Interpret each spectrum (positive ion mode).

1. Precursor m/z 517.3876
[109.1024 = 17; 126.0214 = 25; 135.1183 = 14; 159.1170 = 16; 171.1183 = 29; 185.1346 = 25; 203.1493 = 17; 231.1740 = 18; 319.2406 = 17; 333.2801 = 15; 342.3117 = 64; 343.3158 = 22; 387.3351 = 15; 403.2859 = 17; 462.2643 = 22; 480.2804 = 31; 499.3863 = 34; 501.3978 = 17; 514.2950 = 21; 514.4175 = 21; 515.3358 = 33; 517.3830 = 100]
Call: Small ions: 171.1183 C13H15+, 135.1183 C10H15+, 109.1024 C8H13+. Observed at 8.7 min.

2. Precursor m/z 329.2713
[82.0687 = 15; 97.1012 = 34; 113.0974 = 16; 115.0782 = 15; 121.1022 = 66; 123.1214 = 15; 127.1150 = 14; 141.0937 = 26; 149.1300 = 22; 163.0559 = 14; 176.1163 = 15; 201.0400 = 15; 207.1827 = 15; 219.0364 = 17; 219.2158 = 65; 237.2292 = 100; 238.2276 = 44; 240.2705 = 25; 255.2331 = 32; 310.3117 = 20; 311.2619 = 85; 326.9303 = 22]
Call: Tentative composition C19H37O4+. Some main peaks are unassigned, so the spectrum may be mixed. Observed at 8.7 min.

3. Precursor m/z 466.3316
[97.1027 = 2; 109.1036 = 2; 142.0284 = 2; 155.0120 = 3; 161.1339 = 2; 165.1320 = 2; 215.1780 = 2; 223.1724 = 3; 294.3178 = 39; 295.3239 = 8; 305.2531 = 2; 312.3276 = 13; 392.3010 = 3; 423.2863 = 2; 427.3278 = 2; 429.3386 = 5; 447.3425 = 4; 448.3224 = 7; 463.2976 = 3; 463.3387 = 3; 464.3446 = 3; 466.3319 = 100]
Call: A weak lead: LPE O-18:1, C23H48NO6P, [M+H]+. Estimated probability 0.58. Observed at 8.7 min.
Peaks: 97.1027 = C7H13+ | 155.0120 = C3H8O5P+ | 161.1339 = C12H17+ | 223.1724 = C14H23O2+ | 294.3178 = C20H40N+ | 312.3276 = C20H42NO+ | 423.2863 = C21H44O6P+ | 448.3224 = C23H47NO5P+ | 466.3319 = C23H49NO6P+ (precursor)

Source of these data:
Organism: Mus musculus
MS platform: maXis
Study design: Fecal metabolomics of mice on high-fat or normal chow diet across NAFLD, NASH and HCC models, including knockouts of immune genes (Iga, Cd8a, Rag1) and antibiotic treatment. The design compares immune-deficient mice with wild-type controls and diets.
Genotype: Cd8a knockout
Strain: C57Bl/6
Antibiotics: none
Method: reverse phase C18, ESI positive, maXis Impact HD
Material: feces
Health: obese, CD8KO
Time: 6 months
Treatment: high-fat diet
Extract: ethanol-water (9:1)
Study: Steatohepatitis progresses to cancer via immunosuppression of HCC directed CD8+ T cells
